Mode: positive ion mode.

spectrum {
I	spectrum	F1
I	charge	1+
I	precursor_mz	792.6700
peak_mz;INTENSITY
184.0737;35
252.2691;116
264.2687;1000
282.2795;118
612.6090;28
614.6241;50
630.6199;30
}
Probably HexCer 42:2;O2, C48H91NO8, as [M+H-H2O]+. Retention time: 1404 s.

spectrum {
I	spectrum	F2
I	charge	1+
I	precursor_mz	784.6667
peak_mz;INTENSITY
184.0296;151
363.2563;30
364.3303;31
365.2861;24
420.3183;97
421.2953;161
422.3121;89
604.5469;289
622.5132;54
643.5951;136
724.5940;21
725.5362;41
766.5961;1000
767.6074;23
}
Best ion formula, uncertain: C46H90NO8+. This scan alone may not settle the call. Much of the strong signal is not assigned to this ion. Retention time: 1407 s.

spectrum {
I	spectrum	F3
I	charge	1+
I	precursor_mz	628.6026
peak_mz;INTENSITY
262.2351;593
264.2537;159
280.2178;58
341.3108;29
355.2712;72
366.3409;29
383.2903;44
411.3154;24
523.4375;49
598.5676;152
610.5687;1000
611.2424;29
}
A weak lead: Cer 42:3;O2, C42H79NO3, [M+H-H2O]+. This scan alone may not settle the call. Retention time: 1412 s.

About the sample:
Species: Homo sapiens
Mass spectrometer: LTQ Velos ETD
Preparation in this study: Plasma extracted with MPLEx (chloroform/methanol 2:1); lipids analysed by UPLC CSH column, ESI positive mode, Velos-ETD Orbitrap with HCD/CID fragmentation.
This injection: material: blood plasma; method: LC-MS/MS lipidomics, positive mode; clinical group: undiagnosed disease network participant (proband or relative)
Study: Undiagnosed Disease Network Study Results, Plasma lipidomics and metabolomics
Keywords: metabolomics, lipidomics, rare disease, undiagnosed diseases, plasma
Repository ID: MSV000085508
